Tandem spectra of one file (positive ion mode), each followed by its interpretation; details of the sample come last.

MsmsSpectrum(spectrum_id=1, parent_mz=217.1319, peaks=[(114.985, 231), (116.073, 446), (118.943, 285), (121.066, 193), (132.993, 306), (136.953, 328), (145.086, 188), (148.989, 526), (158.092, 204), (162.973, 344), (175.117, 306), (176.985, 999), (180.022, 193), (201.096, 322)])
No confident match or formula. Retention 57 s.

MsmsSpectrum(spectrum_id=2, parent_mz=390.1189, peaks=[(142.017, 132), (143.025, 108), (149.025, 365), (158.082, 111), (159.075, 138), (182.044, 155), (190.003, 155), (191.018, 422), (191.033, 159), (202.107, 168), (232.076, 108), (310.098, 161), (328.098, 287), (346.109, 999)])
Unknown. Retention 58 s.

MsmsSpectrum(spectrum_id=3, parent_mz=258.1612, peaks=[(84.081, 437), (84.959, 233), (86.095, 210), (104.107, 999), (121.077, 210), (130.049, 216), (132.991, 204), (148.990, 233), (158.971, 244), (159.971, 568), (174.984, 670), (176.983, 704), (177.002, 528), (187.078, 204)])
By mass alone: 104.107 C5H14NO+, 86.095 C5H12N+, 84.081 C5H10N+. Commonly read as 104.107 (choline), 84.081 (lysine or pipecolate immonium), though other structures fit. Retention 89 s.

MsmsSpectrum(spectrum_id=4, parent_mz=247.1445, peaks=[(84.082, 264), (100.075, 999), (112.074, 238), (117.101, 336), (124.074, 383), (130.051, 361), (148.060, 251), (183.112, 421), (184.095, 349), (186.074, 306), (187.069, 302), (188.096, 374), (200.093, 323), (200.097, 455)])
By mass alone: 117.101 C5H13N2O+, 84.082 C5H10N+. Commonly read as 84.082 (lysine or pipecolate immonium), though other structures fit. Retention 99 s.

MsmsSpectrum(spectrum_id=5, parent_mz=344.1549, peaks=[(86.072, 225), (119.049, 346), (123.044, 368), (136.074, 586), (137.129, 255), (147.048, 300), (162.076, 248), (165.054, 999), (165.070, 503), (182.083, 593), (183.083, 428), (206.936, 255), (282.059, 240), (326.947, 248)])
Unknown. Retention 99 s.

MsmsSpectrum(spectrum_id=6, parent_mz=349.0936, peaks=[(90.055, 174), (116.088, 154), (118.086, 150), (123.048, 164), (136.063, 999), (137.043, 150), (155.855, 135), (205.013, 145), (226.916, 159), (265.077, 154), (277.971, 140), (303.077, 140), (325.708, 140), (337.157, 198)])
By mass alone: 118.086 C5H12NO2+, 90.055 C3H8NO2+. Retention 146 s.

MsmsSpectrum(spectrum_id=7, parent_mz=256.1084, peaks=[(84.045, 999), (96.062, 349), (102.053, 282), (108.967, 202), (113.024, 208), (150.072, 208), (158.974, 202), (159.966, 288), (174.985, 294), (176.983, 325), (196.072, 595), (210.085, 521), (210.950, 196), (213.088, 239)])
By mass alone: 84.045 C4H6NO+. Commonly read as 84.045 (glutamate or glutamine fragment), though other structures fit. Retention 173 s.

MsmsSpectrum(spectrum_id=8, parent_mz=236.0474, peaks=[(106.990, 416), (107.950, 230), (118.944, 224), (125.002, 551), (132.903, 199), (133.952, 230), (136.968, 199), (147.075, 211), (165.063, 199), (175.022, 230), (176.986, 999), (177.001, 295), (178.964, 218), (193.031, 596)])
No confident match or formula. Retention 205 s.

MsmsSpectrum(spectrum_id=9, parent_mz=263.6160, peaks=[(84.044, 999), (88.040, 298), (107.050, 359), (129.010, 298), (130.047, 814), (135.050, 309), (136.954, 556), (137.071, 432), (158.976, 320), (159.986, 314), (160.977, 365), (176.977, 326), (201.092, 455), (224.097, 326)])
Not annotated. Retention 209 s.

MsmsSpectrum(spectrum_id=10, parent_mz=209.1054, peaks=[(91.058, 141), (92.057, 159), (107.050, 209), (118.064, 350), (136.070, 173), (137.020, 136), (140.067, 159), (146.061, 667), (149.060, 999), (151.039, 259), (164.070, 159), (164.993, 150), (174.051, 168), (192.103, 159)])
Candidate ion formulas, none certain: C9H13N4O2+ 0.50. If right, neutral C9H12N4O2, [M+H]+. Under C9H13N4O2+: assigned ions: 118.064 C8H8N+, 107.050 C7H7O+. Retention 283 s.

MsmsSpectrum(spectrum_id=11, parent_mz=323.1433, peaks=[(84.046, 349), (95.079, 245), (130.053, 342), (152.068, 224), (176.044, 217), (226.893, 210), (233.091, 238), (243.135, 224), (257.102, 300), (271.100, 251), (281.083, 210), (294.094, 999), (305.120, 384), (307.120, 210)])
By mass alone: 84.046 C4H6NO+. Commonly read as 84.046 (glutamate or glutamine fragment), though other structures fit. Retention 289 s.

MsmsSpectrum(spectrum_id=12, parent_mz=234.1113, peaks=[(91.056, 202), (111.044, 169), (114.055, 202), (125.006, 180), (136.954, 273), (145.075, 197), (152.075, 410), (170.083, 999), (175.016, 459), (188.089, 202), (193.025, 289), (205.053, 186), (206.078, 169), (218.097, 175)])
Neutral losses: C2H4 to 206.078. Retention 386 s.

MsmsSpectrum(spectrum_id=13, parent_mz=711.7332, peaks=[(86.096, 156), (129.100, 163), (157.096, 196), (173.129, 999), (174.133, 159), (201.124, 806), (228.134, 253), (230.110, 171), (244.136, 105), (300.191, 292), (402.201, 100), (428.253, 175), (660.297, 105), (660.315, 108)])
By mass alone: 86.096 C5H12N+. Commonly read as 86.096 (leucine or isoleucine immonium), though other structures fit. Retention 401 s.

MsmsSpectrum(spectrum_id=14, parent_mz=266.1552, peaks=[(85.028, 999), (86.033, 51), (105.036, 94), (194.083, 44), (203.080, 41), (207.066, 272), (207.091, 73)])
Candidate ion formulas, none certain: C10H24N3O3S+ 0.14. Retention 421 s.

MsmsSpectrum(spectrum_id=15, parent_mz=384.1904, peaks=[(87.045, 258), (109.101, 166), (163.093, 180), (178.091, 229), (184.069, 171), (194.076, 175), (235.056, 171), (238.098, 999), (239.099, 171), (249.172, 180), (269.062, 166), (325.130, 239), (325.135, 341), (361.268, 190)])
By mass alone: 87.045 C4H7O2+. Retention 495 s.
